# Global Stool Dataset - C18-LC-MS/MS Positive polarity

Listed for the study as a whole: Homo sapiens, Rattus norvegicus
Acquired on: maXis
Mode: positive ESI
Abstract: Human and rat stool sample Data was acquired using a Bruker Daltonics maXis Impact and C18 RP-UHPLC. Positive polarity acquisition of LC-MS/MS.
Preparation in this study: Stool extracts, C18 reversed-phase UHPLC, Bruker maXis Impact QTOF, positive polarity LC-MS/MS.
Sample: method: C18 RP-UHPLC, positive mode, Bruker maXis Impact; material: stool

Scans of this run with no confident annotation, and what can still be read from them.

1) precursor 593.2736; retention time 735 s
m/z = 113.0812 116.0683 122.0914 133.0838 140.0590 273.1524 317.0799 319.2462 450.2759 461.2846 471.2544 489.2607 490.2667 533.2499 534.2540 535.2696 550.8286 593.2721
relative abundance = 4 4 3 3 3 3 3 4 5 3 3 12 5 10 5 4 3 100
annotation = - - - - - - - [C17H35O5+] - - - - - [C30H38NaO7+ (loss of C2H4O2)] - - - [precursor]
-> Tentative composition C32H42NaO9+. This scan alone may not settle the call.

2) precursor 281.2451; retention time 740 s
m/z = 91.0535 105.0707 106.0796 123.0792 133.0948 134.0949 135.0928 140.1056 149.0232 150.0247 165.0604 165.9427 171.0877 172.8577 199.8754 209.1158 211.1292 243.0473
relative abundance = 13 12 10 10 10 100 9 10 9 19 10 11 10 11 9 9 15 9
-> Not annotated.

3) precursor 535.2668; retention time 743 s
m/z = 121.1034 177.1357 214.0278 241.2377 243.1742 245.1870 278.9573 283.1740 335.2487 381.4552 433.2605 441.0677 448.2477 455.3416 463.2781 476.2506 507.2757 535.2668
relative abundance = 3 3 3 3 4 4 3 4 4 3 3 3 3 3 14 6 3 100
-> Tentative composition C30H40NaO7+.

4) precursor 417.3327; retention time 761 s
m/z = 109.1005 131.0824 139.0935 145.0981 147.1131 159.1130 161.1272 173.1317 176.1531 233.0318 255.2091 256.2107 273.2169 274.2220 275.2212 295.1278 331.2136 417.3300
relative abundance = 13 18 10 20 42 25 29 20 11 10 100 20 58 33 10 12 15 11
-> Ion formula C27H45O3+; adduct and structure open. This scan alone may not settle the call. Much of the strong signal is not assigned to this ion.

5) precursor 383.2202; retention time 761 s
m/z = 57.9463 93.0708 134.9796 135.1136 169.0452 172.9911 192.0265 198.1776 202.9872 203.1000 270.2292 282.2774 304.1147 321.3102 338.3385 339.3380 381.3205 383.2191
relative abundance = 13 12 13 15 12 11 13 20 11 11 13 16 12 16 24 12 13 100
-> Tentative composition C22H32NaO4+. This ion alone may not settle the call. Much of the strong signal is not assigned to this ion.

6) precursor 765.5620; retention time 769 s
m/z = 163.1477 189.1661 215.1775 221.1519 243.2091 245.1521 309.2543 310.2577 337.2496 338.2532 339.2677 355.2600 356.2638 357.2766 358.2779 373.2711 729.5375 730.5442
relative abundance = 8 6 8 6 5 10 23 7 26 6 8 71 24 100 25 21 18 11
annotation = [C12H19+] - [C16H23+] [C14H21O2+] [C18H27+] [C16H21O2+] [C23H33+] - [C24H33O+] - [C24H35O+] [C24H35O2+] - [C24H37O2+] - [C24H37O3+] [C48H73O5+ (loss of 2 H2O)] -
-> Likely formula C48H76O7 ([M+H]+, ion C48H77O7+).
Possible structures for C48H76O7 [M+H]+ (probability): CC(CCC(=O)OC1CCC2(C)C(CCC3C2CC(O)C2(C)C(C(C)CCC(=O)O)CCC32)C1)C1CCC2C3CCC4CC(O)CCC4(C)C3CC(=O)C12C 0.15 | CC(CCC(=O)OC1CCC2(C)C(C1)CC(O)C1C2CCC2(C)C(C(C)CCC(=O)O)CCC12)C1CCC2C3C(=O)CC4CC(O)CCC4(C)C3CCC12C 0.08 | none of these 0.77

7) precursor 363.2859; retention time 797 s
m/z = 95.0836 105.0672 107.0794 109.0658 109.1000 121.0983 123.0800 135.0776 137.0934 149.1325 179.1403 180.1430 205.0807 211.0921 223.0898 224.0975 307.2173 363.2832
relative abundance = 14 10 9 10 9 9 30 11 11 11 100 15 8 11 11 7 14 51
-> Small ions: 149.1325 C11H17+, 109.0658 C7H9O+.

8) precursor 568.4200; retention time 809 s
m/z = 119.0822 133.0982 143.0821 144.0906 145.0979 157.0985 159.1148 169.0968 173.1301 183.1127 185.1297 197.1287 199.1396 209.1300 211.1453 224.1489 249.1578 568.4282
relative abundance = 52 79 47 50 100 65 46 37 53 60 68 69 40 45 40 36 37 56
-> Unassigned.

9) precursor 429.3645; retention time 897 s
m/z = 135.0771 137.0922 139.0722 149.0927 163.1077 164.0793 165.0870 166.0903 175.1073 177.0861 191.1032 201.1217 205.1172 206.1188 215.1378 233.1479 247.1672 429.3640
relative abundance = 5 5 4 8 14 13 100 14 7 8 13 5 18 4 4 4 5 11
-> Tentative formulas, best first: C24H49N2O4+, score 0.25.

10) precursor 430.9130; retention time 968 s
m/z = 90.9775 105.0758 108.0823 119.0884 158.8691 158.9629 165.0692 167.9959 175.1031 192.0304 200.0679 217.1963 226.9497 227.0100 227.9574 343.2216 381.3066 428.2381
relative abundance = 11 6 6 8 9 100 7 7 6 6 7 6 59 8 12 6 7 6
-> Likely inorganic or metal-containing ion. This scan alone may not settle the call.

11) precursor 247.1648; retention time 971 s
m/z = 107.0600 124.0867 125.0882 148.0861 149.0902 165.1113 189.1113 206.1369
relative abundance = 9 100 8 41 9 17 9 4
annotation = [C6H7N2+ (loss of C6H12N4)] [C6H10N3+ (loss of C6H9N3)] - [C8H10N3+ (loss of C4H9N3)] - - - -
-> Tentative composition C12H19N6+. This scan alone may not settle the call.

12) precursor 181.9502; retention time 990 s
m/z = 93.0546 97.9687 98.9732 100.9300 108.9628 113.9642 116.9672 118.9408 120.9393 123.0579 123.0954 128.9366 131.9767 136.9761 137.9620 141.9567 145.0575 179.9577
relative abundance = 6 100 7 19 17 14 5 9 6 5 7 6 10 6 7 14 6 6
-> Likely inorganic or metal-containing ion. This scan alone may not settle the call.

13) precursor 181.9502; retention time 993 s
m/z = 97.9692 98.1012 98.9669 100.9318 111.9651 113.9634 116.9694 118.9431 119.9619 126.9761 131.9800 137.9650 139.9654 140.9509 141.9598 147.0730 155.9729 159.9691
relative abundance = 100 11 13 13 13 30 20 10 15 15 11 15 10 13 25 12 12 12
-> Likely inorganic or metal-containing ion. This scan alone may not settle the call.

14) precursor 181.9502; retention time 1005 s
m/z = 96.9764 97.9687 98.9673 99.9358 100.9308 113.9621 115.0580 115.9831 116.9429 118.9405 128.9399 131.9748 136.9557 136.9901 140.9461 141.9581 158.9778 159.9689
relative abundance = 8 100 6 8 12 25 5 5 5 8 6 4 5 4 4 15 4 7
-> Likely inorganic or metal-containing ion.

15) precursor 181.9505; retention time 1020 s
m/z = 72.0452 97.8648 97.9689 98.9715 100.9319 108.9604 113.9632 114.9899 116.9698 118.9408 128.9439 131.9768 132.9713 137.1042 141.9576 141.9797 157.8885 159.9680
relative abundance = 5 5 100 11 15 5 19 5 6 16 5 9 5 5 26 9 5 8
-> Likely inorganic or metal-containing ion.
